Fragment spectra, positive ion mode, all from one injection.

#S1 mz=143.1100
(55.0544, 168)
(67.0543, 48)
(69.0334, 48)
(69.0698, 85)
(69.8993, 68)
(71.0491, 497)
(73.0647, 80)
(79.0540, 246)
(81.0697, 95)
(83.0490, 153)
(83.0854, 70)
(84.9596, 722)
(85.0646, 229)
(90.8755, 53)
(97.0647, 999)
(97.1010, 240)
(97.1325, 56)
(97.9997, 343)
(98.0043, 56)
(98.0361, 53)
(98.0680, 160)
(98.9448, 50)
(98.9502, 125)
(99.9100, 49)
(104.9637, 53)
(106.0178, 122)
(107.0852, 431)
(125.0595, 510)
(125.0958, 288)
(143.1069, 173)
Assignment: Unassigned. Retention 2.4 min.

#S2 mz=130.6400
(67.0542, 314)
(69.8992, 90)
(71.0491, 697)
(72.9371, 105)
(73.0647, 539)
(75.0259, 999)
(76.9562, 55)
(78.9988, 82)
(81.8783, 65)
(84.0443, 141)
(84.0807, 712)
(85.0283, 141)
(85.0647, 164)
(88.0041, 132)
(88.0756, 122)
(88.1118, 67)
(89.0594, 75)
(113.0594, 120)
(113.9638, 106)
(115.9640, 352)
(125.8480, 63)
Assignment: No annotation. Retention 2.4 min.

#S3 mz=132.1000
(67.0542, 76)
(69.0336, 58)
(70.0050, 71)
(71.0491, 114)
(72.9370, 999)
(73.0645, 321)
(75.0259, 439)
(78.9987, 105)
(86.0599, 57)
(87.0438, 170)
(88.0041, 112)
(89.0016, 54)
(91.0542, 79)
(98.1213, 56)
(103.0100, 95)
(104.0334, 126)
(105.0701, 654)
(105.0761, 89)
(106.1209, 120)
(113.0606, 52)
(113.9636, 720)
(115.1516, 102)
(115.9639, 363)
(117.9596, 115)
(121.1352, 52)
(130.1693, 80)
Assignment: Fragments with one fitting formula: 87.0438 C4H7O2+, 86.0599 C4H8NO+, 73.0645 C4H9O+, 71.0491 C4H7O+. Retention 2.4 min.

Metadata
Listed for the study as a whole: Bacteria, Fungi
Acquired on: Q Exactive Plus
Study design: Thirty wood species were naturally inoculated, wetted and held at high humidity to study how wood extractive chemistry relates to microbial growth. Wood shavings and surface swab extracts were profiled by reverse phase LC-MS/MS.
This injection: method: reverse phase LC-MS/MS, Q Exactive Plus; extract: 50% methanol soak; material: wood shavings extract
Project: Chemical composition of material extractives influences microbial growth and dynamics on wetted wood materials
Keywords: metabolomics, built environment, wood
